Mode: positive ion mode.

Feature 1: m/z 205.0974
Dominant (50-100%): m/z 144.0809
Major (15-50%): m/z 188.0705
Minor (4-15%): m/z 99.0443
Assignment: C11H13N2O2+; most likely C11H12N2O2 as [M+H]+. No structure assigned. Class: Indoles and derivatives. Estimated probability 0.81. RT 2.8 min.
Peak assignments: 99.0443: C5H7O2+ loss of C6H6N2; 144.0809: C10H10N+ loss of CH3NO2; 188.0705: C11H10NO2+ loss of NH3

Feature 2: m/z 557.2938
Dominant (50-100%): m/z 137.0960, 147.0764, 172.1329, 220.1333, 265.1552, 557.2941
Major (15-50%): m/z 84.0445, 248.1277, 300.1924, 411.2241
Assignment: Candidate ion formulas, none certain: C24H41N6O9+ (score 0.61, explains 97%). Top candidate: [M+H]+ of C24H40N6O9. If C24H41N6O9+: fragments: 411.2241 C19H31N4O6+, 300.1924 C14H26N3O4+, 265.1552 C14H21N2O3+, 248.1277 C14H18NO3+, 220.1333 C13H18NO2+, 172.1329 C9H18NO2+, 147.0764 C5H11N2O3+, 137.0960 C9H13O+, 84.0445 C4H6NO+. RT 2.8 min.

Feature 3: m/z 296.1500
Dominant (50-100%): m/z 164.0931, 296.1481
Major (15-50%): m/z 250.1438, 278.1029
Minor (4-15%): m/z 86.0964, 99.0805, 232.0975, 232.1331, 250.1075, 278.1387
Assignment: Losses from the precursor: CH2O2 to 250.1438, CH2O2 + H2O to 232.1331. Low-mass fragments fit 164.0931 C7H10N5+, 99.0805 C6H11O+, 86.0964 C5H12N+. RT 2.8 min.

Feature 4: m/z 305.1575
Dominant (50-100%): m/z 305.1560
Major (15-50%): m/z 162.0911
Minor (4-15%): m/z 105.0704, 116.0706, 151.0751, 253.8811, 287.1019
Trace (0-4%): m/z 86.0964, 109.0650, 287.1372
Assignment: Low-mass fragments fit 116.0706 C5H10NO2+, 109.0650 C7H9O+, 105.0704 C8H9+, 86.0964 C5H12N+. Often a marker: 86.0964 (leucine or isoleucine immonium); isomers are possible. RT 2.9 min.

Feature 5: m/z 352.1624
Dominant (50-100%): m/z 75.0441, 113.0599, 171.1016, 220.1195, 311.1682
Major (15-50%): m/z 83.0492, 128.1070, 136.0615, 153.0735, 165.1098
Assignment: Losses from the precursor: C5H8O4 to 220.1195. Low-mass fragments fit 171.1016 C9H15O3+, 128.1070 C7H14NO+, 113.0599 C6H9O2+, 83.0492 C5H7O+, 75.0441 C3H7O2+. RT 3.0 min.

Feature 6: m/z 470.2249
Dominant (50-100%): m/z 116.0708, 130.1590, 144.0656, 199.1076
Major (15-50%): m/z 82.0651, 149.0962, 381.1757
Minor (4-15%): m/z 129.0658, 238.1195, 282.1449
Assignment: Low-mass fragments fit 149.0962 C10H13O+, 144.0656 C6H10NO3+, 130.1590 C8H20N+, 129.0658 C5H9N2O2+, 116.0708 C5H10NO2+, 82.0651 C5H8N+. Candidate ion formulas, none certain: C20H32N5O8+ (score 0.12, explains 97%). RT 3.1 min.

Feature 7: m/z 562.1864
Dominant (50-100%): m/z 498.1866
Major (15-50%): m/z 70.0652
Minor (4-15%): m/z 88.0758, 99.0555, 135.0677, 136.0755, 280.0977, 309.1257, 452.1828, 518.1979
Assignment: Low-mass fragments fit 99.0555 C4H7N2O+, 88.0758 C4H10NO+, 70.0652 C4H8N+. Often a marker: 70.0652 (proline immonium); isomers are possible. Candidate ion formulas, none certain: C26H32N3O9S+ (score 0.33, explains 96%). RT 3.1 min.

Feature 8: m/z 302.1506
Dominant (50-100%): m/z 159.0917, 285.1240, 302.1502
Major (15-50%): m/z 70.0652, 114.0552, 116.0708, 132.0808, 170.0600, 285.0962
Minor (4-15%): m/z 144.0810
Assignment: [M+H]+ of C16H19N3O3; probably trp-pro, NC(Cc1c[nH]c2ccccc12)C(=O)N1CCCC1C(=O)O or a near isomer. Estimated probability 0.89. RT 3.2 min.
Candidates for C16H19N3O3 [M+H]+, with the chance of each: trp-pro, NC(Cc1c[nH]c2ccccc12)C(=O)N1CCCC1C(=O)O (0.89); none of these (0.11)
Peak assignments: 70.0652: C4H8N+; 114.0552: C5H8NO2+ loss of C11H12N2O; 116.0708: C5H10NO2+ loss of C11H10N2O; 132.0808: C9H10N+ loss of C7H10N2O3; 144.0810: C10H10N+ loss of C6H10N2O3; 159.0917: C10H11N2+ loss of C6H9NO3; 170.0600: C11H8NO+ loss of C5H12N2O2; 285.1240: C16H17N2O3+ loss of NH3; 302.1502: C16H20N3O3+ (precursor)

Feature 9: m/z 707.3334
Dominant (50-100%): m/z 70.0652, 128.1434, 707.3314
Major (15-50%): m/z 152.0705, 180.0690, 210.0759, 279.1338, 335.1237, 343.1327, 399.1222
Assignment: Low-mass fragments fit 152.0705 C8H10NO2+, 128.1434 C8H18N+, 70.0652 C4H8N+. Often a marker: 70.0652 (proline immonium); isomers are possible. Candidate ion formulas, none certain: C42H47N2O8+ (score 0.40, explains 100%). RT 4.0 min.

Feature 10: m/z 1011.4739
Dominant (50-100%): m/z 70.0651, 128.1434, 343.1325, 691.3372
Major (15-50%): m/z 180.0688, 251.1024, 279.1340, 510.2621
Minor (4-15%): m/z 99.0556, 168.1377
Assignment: Low-mass fragments fit 128.1434 C8H18N+, 99.0556 C4H7N2O+, 70.0651 C4H8N+. Often a marker: 70.0651 (proline immonium); isomers are possible. RT 4.1 min.

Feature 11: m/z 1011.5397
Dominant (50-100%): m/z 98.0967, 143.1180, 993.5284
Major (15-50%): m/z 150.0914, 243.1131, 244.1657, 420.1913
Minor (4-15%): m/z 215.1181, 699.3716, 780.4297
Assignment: Best ion formula, uncertain: C50H75N8O14+. This ion alone may not settle the call. Estimated probability 0.57. RT 4.5 min.
Peak assignments: 98.0967: C6H12N+; 143.1180: C7H15N2O+; 150.0914: C9H12NO+; 215.1181: C13H15N2O+; 243.1131: C14H15N2O2+; 244.1657: C11H22N3O3+; 420.1913: C24H26N3O4+; 993.5284: C50H73N8O13+ loss of H2O

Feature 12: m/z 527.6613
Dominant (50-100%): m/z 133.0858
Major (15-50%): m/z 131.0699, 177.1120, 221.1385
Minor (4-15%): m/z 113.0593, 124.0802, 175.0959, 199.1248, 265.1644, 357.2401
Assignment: Low-mass fragments fit 133.0858 C6H13O3+. Often a marker: 133.0858 (polyethylene glycol unit); isomers are possible. RT 4.5 min.

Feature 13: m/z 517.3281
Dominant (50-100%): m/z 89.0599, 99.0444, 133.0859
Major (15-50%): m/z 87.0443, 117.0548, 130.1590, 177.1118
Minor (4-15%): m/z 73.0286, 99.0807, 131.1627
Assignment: Candidate ion formulas, none certain: C29H45N2O6+ (score 0.67, explains 93%). If C29H45N2O6+: main product ions: 130.1590 C8H20N+, 117.0548 C5H9O3+, 99.0807 C6H11O+, 99.0444 C5H7O2+, 87.0443 C4H7O2+, 73.0286 C3H5O2+. RT 4.6 min.

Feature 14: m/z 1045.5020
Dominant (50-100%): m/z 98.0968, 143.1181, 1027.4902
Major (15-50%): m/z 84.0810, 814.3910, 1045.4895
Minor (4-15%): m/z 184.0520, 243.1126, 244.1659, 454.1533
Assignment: Losses from the precursor: H2O to 1027.4902. Low-mass fragments fit 143.1181 C7H15N2O+, 98.0968 C6H12N+, 84.0810 C5H10N+. Often a marker: 84.0810 (lysine or pipecolate immonium); isomers are possible. RT 4.7 min.

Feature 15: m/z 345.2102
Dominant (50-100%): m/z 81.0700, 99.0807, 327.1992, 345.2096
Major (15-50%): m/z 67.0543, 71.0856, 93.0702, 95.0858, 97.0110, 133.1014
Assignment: Losses from the precursor: H2O to 327.1992. Low-mass fragments fit 133.1014 C10H13+, 99.0807 C6H11O+, 95.0858 C7H11+, 93.0702 C7H9+, 81.0700 C6H9+, 71.0856 C5H11+, 67.0543 C5H7+. RT 5.7 min.

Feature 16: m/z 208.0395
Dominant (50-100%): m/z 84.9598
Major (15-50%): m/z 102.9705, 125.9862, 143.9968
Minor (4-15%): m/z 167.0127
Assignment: Reads as calcium adduct ion (CaC7H10N3O2+). Estimated probability 0.80. RT 10.8 min.

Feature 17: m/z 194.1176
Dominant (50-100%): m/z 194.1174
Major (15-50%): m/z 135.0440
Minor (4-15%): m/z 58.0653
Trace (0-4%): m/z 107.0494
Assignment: Tentatively (4-carboxyphenyl)methyl-trimethylazanium, C[N+](C)(C)Cc1ccc(C(=O)O)cc1 or a related isomer (C11H16NO2, [M]+). Estimated probability 0.52. RT 15.0 min.
Candidates for C11H16NO2 [M]+, with the chance of each: (4-carboxyphenyl)methyl-trimethylazanium, C[N+](C)(C)Cc1ccc(C(=O)O)cc1 (0.48); (3-carboxyphenyl)methyl-trimethylazanium, C[N+](C)(C)Cc1cccc(C(=O)O)c1 (0.06); none of these (0.46)
Peak assignments: 58.0653: C3H8N+ loss of C8H8O2; 107.0494: C7H7O+ loss of C4H9NO; 135.0440: C8H7O2+ loss of C3H9N; 194.1174: C11H16NO2+ (precursor)

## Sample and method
Source given for the study: Cyanobacteria
Instrument: Q Exactive
Study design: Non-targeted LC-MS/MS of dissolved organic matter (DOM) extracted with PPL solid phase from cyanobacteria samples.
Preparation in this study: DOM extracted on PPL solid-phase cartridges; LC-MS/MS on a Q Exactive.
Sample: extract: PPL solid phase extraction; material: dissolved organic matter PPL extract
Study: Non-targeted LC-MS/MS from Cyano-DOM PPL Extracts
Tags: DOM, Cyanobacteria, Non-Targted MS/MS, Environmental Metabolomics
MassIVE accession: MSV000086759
